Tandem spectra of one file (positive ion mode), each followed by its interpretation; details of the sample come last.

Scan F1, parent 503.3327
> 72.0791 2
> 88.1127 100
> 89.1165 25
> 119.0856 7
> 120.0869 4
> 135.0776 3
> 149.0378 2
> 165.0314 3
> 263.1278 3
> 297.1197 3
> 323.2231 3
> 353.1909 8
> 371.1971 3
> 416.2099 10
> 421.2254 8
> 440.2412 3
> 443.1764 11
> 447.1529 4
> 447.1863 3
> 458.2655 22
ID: Fragments with one fitting formula: 119.0856 C9H11+, 88.1127 C5H14N+. RT = 63 s

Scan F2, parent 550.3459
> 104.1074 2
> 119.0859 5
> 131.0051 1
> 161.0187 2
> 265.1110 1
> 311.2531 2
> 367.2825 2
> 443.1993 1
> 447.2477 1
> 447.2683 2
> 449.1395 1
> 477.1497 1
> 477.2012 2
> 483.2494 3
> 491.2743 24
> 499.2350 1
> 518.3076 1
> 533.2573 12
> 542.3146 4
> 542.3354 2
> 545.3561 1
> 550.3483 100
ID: Mass differences fit C3H9N to 491.2743. Fragments with one fitting formula: 119.0859 C9H11+, 104.1074 C5H14NO+. RT = 80 s

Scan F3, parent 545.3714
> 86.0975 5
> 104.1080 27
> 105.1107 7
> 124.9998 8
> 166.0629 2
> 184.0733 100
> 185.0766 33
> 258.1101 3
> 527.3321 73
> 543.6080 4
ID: Fragments with one fitting formula: 104.1080 C5H14NO+, 86.0975 C5H12N+. Possible markers: 104.1080 (choline). RT = 80 s

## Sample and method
Sample origin: Rattus norvegicus
Study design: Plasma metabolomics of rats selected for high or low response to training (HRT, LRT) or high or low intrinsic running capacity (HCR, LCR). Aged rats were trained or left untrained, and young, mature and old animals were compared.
Time: 14 week of age
Treatment: untrained control
Sex: Male
Method: RP LC-QTOF
Strain: high capacity runner (HCR)
Material: plasma
Project: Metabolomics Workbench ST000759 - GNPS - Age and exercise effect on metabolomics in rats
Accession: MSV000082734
